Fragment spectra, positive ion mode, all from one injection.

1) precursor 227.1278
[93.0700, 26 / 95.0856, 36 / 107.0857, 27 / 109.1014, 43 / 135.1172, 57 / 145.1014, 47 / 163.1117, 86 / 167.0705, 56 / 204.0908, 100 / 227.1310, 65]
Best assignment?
Neutral losses: CH2O2 + H2O to 163.1117, C5H8O4 to 95.0856. Small ions: 135.1172 C10H15+, 109.1014 C8H13+, 107.0857 C8H11+, 95.0856 C7H11+, 93.0700 C7H9+. RT 207 s.

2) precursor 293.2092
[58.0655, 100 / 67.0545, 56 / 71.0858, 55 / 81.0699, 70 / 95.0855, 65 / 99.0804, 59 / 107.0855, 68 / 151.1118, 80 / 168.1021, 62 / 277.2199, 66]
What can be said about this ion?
Small ions: 107.0855 C8H11+, 95.0855 C7H11+, 81.0699 C6H9+, 67.0545 C5H7+, 58.0655 C3H8N+. RT 224 s.

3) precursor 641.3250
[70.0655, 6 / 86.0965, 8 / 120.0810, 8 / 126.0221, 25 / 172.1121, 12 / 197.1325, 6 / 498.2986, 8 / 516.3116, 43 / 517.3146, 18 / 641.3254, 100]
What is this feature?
Formula candidates: C31H49N2O12+ (score 0.11, explains 100%). Small ions: 120.0810 C8H10N+, 86.0965 C5H12N+, 70.0655 C4H8N+. Commonly read as 120.0810 (phenylalanine immonium), 86.0965 (leucine or isoleucine immonium), though other structures fit. RT 206 s.

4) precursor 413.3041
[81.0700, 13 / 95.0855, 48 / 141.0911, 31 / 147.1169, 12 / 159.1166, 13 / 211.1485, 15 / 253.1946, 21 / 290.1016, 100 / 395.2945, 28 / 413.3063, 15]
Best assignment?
Fragments: 395.2945 C27H39O2+, 253.1946 C19H25+, 141.0911 C8H13O2+, 95.0855 C7H11+. Composition C27H41O3+; not identified further. RT 218 s.

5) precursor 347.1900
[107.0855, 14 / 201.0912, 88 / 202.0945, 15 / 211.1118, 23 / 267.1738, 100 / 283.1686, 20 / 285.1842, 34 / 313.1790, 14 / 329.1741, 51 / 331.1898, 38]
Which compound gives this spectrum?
Small ions: 107.0855 C8H11+. RT 206 s.

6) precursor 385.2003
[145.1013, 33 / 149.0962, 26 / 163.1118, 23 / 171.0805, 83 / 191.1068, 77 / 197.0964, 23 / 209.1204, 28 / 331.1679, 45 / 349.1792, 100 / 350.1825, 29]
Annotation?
Tentative composition C23H29O5+. RT 222 s.

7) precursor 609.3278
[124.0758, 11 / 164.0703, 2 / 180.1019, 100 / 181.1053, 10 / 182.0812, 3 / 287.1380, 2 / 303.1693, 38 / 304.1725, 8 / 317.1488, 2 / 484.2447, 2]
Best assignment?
Peaks explained: 303.1693 C17H23N2O3+, 180.1019 C10H14NO2+, 124.0758 C7H10NO+. Tentative composition C33H45N4O7+. RT 218 s.

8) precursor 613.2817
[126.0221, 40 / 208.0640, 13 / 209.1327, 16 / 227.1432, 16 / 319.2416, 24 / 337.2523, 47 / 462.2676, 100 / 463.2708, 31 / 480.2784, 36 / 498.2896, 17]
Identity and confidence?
Tentatively 3-Sulfocholyltaurine, CC(CCC(=O)NCCS(=O)(=O)O)C1CCC2C3C(O)CC4CC(OS(=O)(=O)O)CCC4(C)C3CC(O)C12C or a related isomer (C26H45NO10S2, [M+NH4]+). RT 198 s.
Chance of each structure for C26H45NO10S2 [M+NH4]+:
3-Sulfocholyltaurine, CC(CCC(=O)NCCS(=O)(=O)O)C1CCC2C3C(O)CC4CC(OS(=O)(=O)O)CCC4(C)C3CC(O)C12C: 28%
CC(CCC(=O)NCCS(=O)(=O)O)C1CCC2C3C(OS(=O)(=O)O)CC4CC(O)CCC4(C)C3CC(O)C12C: 14%
CC(CCC(=O)NCCS(=O)(=O)O)C1CCC2C3C(O)CC4CC(O)CCC4(C)C3CC(OS(=O)(=O)O)C12C (in silico): 3%
not listed: 55%

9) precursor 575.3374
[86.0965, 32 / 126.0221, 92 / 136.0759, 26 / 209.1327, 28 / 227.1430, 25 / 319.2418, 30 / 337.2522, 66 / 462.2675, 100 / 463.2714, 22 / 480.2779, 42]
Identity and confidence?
Small ions: 86.0965 C5H12N+. Commonly read as 86.0965 (leucine or isoleucine immonium), though other structures fit. RT 211 s.

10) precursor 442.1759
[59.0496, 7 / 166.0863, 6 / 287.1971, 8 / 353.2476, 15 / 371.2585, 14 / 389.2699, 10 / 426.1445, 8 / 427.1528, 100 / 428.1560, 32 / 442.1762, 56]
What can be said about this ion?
Small ions: 59.0496 C3H7O+. RT 222 s.

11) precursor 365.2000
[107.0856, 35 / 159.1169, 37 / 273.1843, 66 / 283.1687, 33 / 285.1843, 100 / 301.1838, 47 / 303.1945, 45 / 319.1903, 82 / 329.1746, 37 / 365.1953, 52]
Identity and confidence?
Neutral losses: CH2O2 + H2O to 301.1838. Small ions: 159.1169 C12H15+, 107.0856 C8H11+. RT 215 s.

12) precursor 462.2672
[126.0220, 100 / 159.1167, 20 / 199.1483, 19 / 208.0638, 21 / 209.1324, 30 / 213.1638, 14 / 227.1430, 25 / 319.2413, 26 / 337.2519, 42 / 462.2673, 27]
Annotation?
Tentative composition C26H40NO4S+. RT 209 s.

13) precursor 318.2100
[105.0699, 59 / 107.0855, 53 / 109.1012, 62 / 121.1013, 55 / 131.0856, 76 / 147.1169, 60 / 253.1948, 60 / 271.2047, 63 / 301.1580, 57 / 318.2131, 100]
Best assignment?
Small ions: 109.1012 C8H13+, 107.0855 C8H11+, 105.0699 C8H9+. RT 217 s.

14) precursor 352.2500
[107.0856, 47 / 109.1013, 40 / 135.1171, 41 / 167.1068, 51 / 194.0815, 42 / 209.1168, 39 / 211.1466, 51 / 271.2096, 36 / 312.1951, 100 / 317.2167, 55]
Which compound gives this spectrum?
Composition C20H34NO4+; not identified further. A better scan would help confirm this. RT 198 s.

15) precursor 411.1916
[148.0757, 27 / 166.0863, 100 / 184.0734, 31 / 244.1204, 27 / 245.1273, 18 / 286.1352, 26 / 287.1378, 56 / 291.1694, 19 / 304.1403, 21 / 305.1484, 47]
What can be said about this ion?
Formula candidates: C23H27N2O5+ (score 0.47, explains 100%). RT 224 s.

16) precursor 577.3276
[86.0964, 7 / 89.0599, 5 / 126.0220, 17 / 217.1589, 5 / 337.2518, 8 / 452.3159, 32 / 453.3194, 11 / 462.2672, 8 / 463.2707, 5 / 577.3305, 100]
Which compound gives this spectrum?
Tentative composition C31H49N2O6S+. RT 208 s.

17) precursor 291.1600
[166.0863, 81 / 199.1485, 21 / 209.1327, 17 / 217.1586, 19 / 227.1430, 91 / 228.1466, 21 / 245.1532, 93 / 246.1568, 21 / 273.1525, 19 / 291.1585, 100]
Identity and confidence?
Fragments: 245.1532 C16H21O2+, 227.1430 C16H19O+, 199.1485 C15H19+. Likely formula C17H22O4 ([M+H]+, ion C17H23O4+). RT 203 s.

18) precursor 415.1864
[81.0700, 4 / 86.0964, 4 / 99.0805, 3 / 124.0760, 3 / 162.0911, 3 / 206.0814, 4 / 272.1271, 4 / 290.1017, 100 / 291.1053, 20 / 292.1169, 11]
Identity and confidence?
Tentative composition C22H32KO5+. Another ion of the same compound would help confirm this. Much of the strong signal is not assigned to this ion. RT 206 s.

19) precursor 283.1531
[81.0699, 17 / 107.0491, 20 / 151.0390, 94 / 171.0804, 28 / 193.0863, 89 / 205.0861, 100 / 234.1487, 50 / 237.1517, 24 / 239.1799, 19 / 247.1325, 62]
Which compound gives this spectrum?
Likely formula C15H22O5 ([M+H]+, ion C15H23O5+). RT 205 s.

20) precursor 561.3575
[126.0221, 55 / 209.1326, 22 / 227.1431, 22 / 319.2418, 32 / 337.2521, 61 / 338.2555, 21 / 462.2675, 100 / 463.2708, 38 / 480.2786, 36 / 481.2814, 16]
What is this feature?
Likely formula C28H49NO7S ([M+NH4]+, ion C28H53N2O7S+). RT 210 s.

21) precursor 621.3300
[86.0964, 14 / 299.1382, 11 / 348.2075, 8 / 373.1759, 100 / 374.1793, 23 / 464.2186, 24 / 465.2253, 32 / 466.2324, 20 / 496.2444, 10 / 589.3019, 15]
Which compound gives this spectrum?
Tentative composition C34H45N4O7+. RT 199 s.

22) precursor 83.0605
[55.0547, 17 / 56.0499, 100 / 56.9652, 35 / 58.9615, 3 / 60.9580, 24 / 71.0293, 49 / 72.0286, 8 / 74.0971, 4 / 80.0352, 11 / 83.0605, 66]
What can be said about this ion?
Composition C4H7N2+; not identified further. A better scan would help confirm this. RT 219 s.

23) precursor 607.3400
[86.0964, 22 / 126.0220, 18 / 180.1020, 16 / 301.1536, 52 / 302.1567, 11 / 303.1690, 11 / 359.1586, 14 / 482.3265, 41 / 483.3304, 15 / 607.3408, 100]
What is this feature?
Formula candidates: C35H47N2O7+ (score 0.09, explains 100%); C28H51N2O12+ (score 0.08, explains 97%). Small ions: 86.0964 C5H12N+. Commonly read as 86.0964 (leucine or isoleucine immonium), though other structures fit. RT 203 s.

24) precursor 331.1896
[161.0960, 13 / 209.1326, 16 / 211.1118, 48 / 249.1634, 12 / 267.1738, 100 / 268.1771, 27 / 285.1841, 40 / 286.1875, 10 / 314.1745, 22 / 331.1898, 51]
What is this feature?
Tentatively 15-Hydroxy-7-oxodehydroabietic acid, CC(C)(O)c1ccc2c(c1)C(=O)CC1C(C)(C(=O)O)CCCC21C or a related isomer (C20H26O4, [M+H]+). Likely class: Prenol lipids. RT 207 s.
Chance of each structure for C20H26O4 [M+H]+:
15-Hydroxy-7-oxodehydroabietic acid, CC(C)(O)c1ccc2c(c1)C(=O)CC1C(C)(C(=O)O)CCCC21C: 12%
C=C(CO)c1ccc2c(c1)C(O)CC1C(C)(C(=O)O)CCCC21C: 12%
not listed: 76%

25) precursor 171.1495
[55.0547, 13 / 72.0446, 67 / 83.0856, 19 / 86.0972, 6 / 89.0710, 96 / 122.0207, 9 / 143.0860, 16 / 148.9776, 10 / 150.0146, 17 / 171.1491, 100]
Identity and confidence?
Tentatively 3-Cyclohexyl-1,1-dimethylurea, CN(C)C(=O)NC1CCCCC1 (C9H18N2O, [M+H]+). RT 223 s.
Chance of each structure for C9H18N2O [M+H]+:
3-Cyclohexyl-1,1-dimethylurea, CN(C)C(=O)NC1CCCCC1: 61%
not listed: 39%

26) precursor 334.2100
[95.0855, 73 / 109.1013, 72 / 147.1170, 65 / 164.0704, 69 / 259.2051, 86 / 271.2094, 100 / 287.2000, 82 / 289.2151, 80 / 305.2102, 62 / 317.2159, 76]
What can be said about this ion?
Small ions: 147.1170 C11H15+, 109.1013 C8H13+, 95.0855 C7H11+. RT 213 s.

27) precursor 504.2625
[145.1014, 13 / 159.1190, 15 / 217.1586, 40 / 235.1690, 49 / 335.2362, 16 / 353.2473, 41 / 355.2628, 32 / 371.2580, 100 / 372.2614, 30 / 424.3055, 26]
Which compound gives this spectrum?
Assigned ions: 235.1690 C15H23O2+, 217.1586 C15H21O+. Tentative composition C24H42NO8S+. RT 222 s.

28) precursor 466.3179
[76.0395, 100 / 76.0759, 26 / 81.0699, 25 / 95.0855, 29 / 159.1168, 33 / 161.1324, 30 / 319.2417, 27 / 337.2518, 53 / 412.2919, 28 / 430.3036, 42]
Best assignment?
Peaks explained: 337.2518 C24H33O+, 161.1324 C12H17+, 159.1168 C12H15+, 76.0395 C2H6NO2+. [M+H]+ of C26H43NO6; probably glycohyocholic acid, CC(CCC(=O)NCC(=O)O)C1CCC2C3C(O)C(O)C4CC(O)CCC4(C)C3CCC12C or a near isomer. RT 219 s.

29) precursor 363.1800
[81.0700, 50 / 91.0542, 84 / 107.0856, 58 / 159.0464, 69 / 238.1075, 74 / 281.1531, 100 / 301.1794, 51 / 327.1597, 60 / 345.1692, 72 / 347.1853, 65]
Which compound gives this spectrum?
Likely formula C20H26O6 ([M+H]+, ion C20H27O6+). RT 205 s.
Chance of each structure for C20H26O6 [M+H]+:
Nodosin, C=C1C(=O)C23CC1CC(O)C2C12COC(O)C1C(C)(C)CCC2OC3=O: 9%
Enmein, C=C1C(=O)C23CC1CCC2C12COC(O)C1C(C)(C)C(O)CC2OC3=O: 8%
Enmein, 13-deoxy-19-hydroxy-, (19R)-, C=C1C(=O)C23C(=O)OC4CCC(C)(C)C5C(O)OCC45C2CCC1C3O: 5%
not listed: 78%

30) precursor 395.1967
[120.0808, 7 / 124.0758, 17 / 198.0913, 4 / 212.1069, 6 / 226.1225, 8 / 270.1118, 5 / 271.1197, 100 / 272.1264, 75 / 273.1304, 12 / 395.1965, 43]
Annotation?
Tentative composition C23H27N2O4+. RT 223 s.

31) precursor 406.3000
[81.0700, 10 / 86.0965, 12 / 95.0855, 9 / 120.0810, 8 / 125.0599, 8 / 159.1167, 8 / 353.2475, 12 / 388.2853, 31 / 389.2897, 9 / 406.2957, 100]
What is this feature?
Small ions: 159.1167 C12H15+, 120.0810 C8H10N+, 95.0855 C7H11+, 86.0965 C5H12N+, 81.0700 C6H9+. Commonly read as 120.0810 (phenylalanine immonium), 86.0965 (leucine or isoleucine immonium), though other structures fit. RT 198 s.

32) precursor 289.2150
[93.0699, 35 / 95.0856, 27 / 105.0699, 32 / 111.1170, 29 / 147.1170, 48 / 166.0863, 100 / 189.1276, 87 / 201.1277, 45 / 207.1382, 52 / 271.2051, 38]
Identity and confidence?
Composition C19H29O2+; not identified further. A better scan would help confirm this. RT 201 s.
Chance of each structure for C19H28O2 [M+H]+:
CC12CCC3C(CC=C4CC(O)CCC43C)C1CC=C2O: 19%
CC12CCCC1C1CCC3CC(=O)C(=O)CC3(C)C1CC2: 8%
Trestolone, CC1C=C2CC(=O)CCC2C2CCC3(C)C(O)CCC3C12: 3%
not listed: 70%

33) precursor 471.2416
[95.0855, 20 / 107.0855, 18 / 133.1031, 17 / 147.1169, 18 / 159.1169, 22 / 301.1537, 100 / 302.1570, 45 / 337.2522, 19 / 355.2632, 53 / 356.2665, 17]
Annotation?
Small ions: 159.1169 C12H15+, 147.1169 C11H15+, 107.0855 C8H11+, 95.0855 C7H11+. RT 223 s.

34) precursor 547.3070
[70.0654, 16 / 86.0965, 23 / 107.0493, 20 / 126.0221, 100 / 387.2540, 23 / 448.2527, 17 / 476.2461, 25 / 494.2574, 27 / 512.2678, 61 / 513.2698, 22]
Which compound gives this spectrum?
Tentative composition C26H47N2O8S+. Another ion of the same compound would help confirm this. RT 204 s.

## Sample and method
Source: Mus musculus
Acquired on: Q Exactive
This injection: method: RPLC positive mode Q Exactive; time: age 14.5 weeks; medium: high-fat diet; health: obstructive sleep apnea model; genotype: Ldlr knockout; material: feces; treatment: intermittent hypoxia and hypercapnia
Title: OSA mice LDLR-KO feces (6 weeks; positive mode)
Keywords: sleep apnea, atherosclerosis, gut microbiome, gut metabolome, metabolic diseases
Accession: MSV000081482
